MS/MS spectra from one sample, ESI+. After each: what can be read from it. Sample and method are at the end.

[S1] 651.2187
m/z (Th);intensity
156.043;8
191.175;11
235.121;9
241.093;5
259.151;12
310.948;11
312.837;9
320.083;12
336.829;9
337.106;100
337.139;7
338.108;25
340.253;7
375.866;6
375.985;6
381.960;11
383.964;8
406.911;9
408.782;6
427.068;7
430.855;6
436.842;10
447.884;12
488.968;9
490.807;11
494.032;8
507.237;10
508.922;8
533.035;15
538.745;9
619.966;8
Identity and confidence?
Best ion formula, uncertain: C36H36NaO10+. This ion alone may not settle the call. Retention 1.4 min.

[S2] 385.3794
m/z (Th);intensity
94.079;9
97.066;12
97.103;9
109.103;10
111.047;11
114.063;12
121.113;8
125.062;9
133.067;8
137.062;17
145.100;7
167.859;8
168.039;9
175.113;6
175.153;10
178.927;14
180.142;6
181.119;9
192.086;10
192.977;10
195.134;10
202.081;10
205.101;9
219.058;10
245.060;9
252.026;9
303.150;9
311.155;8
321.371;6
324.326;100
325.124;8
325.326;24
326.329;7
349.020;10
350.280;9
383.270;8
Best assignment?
Small ions: 168.039 C6H6N3O3+, 97.066 C6H9O+. No formula scored well. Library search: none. Retention 6.5 min.

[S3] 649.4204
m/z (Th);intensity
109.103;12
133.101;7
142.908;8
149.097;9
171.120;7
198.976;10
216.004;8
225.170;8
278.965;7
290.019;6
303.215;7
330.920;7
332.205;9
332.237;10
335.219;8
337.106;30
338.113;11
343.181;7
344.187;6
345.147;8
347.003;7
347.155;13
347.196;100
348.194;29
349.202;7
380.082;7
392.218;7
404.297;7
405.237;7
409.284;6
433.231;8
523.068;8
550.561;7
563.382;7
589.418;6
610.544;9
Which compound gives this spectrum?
Small ions: 149.097 C10H13O+, 133.101 C10H13+. No formula scored well. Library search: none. Retention 7.4 min.

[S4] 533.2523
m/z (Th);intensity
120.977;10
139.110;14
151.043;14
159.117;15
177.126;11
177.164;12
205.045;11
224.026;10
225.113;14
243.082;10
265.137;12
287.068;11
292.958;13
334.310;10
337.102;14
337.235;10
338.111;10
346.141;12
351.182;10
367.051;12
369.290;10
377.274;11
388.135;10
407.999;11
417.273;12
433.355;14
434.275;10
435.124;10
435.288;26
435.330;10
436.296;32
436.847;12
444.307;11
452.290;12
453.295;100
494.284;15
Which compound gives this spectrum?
Losses from the precursor: SO3 to 453.295. Small ions: 159.117 C12H15+. No formula scored well. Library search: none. Retention 5.5 min.

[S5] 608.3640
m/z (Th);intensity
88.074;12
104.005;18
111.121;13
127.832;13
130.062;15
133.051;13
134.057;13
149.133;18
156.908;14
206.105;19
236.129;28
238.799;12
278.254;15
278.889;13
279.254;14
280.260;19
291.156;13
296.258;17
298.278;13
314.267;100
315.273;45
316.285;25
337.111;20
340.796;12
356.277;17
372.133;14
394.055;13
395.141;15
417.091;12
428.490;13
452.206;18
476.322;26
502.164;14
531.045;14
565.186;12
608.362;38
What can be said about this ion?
Losses from the precursor: C5H8O4 to 476.322. Small ions: 149.133 C11H17+. No formula scored well. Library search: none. Retention 5.1 min.

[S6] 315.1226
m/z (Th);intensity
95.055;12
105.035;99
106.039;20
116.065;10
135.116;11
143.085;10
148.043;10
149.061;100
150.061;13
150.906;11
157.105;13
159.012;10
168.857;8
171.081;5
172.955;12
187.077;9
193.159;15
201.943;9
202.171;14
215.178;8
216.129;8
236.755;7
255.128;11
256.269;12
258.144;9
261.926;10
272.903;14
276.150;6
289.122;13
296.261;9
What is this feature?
Best ion formula, uncertain: C18H19O5+. Some main peaks are unassigned, so the spectrum may be mixed. Retention 5.2 min.

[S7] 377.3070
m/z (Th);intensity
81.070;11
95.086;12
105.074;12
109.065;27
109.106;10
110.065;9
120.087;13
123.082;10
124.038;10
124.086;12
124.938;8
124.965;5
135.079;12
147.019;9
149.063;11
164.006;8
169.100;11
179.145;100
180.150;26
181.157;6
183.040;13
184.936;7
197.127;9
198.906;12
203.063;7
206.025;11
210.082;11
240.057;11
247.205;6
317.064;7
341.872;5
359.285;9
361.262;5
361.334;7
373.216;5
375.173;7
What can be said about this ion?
Best ion formula, uncertain: C24H41O3+. The call may need more than this one scan. Retention 7.5 min.

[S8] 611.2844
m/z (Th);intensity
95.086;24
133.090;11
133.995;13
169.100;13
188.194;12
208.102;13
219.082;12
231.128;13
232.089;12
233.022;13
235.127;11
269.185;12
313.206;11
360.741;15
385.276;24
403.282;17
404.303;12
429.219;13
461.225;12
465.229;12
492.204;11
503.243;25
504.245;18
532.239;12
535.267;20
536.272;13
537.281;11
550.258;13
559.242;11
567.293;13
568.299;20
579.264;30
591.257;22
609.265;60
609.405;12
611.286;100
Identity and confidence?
Best ion formula, uncertain: C35H39N4O6+. This scan alone may not settle the call. Retention 7.9 min.
Fragment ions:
611.286: C35H39N4O6+ (precursor)
579.264: C34H35N4O5+ (CH4O lost)
567.293: C34H39N4O4+ (CO2 lost)
504.245: C29H34N3O5+
465.229: C29H29N4O2+
461.225: C31H29N2O2+
269.185: C14H25N2O3+
235.127: C9H19N2O5+
219.082: C16H11O+
169.100: C13H13+
95.086: C7H11+
Ranked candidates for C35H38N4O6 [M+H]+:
CCC1c2cc3[nH]c4c(c3C)C(=O)C(C(=O)OC)c4c3nc(cc4[nH]c(cc(n2)C1C)c(C(C)=O)c4C)C(C)C3CCC(=O)O, p=13%
C=Cc1c(C)c2cc3nc(c(CC(=O)OC)c4nc(cc5[nH]c(cc1[nH]2)c(C)c5CC)C(C)=C4C(=O)O)C(CCC(=O)O)C3C, p=4%
something else, p=83%

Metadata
Species: Porites
Mass spectrometer: maXis
Study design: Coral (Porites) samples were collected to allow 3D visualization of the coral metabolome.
Material: coral tissue
Title: 3D Coral Metabolomics
